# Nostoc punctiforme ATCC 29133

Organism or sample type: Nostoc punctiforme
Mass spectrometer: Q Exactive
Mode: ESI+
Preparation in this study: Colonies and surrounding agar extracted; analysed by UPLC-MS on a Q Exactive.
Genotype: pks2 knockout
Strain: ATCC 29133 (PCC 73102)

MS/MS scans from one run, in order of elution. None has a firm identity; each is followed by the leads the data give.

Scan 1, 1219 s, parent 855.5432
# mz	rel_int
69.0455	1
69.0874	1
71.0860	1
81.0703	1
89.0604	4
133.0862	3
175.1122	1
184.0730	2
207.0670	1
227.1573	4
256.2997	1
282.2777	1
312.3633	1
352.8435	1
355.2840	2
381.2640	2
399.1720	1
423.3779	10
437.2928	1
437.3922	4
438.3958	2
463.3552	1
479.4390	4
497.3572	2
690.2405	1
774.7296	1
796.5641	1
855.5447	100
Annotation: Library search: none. No confident formula. Fragments with one fitting formula: 133.0862 C6H13O3+, 89.0604 C4H9O2+, 81.0703 C6H9+, 71.0860 C5H11+, 69.0455 C3H5N2+. Commonly read as 133.0862 (polyethylene glycol unit), 89.0604 (polyethylene glycol unit), though other structures fit.

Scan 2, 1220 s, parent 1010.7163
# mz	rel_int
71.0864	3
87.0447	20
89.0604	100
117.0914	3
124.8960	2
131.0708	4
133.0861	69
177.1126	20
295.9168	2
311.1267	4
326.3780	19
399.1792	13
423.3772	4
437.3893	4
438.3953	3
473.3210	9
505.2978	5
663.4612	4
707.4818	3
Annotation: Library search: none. No confident formula. Fragments with one fitting formula: 133.0861 C6H13O3+, 89.0604 C4H9O2+, 87.0447 C4H7O2+. Commonly read as 133.0861 (polyethylene glycol unit), 89.0604 (polyethylene glycol unit), though other structures fit.

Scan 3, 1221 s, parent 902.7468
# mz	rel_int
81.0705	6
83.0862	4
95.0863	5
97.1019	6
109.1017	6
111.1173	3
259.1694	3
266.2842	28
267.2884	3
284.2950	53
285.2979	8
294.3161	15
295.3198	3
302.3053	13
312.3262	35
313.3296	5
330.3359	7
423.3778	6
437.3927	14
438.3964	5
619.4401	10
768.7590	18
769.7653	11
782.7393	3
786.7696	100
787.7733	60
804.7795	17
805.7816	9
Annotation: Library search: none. No confident formula. Fragments with one fitting formula: 109.1017 C8H13+, 97.1019 C7H13+, 81.0705 C6H9+.

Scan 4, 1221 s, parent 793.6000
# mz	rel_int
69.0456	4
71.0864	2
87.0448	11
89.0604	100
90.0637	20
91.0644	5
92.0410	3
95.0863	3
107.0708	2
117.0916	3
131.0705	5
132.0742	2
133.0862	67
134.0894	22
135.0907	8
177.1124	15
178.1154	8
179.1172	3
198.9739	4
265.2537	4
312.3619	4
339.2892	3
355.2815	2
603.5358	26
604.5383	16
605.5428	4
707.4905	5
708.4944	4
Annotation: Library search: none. No confident formula. Fragments with one fitting formula: 133.0862 C6H13O3+, 89.0604 C4H9O2+, 87.0448 C4H7O2+. Commonly read as 133.0862 (polyethylene glycol unit), 89.0604 (polyethylene glycol unit), though other structures fit.

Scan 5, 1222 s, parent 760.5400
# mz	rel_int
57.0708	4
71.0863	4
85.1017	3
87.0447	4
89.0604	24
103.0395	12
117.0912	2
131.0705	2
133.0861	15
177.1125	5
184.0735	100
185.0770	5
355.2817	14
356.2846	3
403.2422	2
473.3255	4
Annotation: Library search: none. No confident formula. Fragments with one fitting formula: 133.0861 C6H13O3+, 103.0395 C4H7O3+, 89.0604 C4H9O2+. Commonly read as 133.0861 (polyethylene glycol unit), 89.0604 (polyethylene glycol unit), though other structures fit.

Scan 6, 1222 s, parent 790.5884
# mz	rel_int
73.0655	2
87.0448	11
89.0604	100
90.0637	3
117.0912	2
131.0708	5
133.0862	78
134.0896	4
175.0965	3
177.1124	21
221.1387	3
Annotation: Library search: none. No confident formula. Fragments with one fitting formula: 133.0862 C6H13O3+, 89.0604 C4H9O2+, 87.0448 C4H7O2+. Commonly read as 133.0862 (polyethylene glycol unit), 89.0604 (polyethylene glycol unit), though other structures fit.

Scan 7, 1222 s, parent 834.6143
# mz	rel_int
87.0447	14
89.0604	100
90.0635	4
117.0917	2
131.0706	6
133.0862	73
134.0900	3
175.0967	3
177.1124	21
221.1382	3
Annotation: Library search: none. No confident formula. Fragments with one fitting formula: 133.0862 C6H13O3+, 131.0706 C6H11O3+, 89.0604 C4H9O2+, 87.0447 C4H7O2+. Commonly read as 133.0862 (polyethylene glycol unit), 89.0604 (polyethylene glycol unit), though other structures fit.

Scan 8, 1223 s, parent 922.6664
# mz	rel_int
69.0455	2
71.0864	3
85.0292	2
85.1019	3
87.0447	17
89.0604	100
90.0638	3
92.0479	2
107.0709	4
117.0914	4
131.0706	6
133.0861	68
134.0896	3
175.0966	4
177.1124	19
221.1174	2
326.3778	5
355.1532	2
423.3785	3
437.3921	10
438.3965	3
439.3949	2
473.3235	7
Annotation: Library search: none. No confident formula. Fragments with one fitting formula: 133.0861 C6H13O3+, 131.0706 C6H11O3+, 89.0604 C4H9O2+, 87.0447 C4H7O2+. Commonly read as 133.0861 (polyethylene glycol unit), 89.0604 (polyethylene glycol unit), though other structures fit.
